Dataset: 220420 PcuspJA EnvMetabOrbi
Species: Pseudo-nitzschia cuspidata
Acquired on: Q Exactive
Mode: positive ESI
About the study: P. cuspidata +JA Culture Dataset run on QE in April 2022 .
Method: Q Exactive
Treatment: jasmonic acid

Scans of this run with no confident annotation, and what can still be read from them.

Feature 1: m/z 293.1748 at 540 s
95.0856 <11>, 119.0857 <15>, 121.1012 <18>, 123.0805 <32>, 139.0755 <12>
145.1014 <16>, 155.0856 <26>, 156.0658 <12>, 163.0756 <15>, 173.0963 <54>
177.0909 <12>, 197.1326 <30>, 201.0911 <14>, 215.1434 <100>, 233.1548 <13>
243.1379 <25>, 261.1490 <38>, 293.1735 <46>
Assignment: Neutral losses: CH4O to 261.1490, C2H4O2 to 233.1548. The ion is C17H25O4+. This scan alone may not settle the call. (p = 0.98)

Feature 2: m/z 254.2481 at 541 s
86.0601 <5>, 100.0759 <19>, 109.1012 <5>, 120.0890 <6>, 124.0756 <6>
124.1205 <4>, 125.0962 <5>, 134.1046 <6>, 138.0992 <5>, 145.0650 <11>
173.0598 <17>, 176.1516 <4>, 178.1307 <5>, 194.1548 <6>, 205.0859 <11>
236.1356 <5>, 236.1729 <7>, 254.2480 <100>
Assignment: Main product ions: 125.0962 C8H13O+, 100.0759 C5H10NO+. Best ion formula, uncertain: C16H32NO+.

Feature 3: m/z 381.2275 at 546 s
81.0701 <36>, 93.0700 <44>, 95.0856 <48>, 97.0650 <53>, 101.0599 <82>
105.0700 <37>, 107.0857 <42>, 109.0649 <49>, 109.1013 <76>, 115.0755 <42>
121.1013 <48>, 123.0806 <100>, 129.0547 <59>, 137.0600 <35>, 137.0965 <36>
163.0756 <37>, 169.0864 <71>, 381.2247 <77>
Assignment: Tentative formulas, best first: C21H33O6+ 0.89. If C21H33O6+: peaks explained: 169.0864 C9H13O3+, 129.0547 C6H9O3+, 109.1013 C8H13+, 101.0599 C5H9O2+. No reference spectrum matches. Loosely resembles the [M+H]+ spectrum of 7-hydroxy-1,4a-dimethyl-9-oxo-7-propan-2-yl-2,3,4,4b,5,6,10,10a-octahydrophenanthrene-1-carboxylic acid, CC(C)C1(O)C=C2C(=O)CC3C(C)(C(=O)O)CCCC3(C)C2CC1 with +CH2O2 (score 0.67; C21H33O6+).
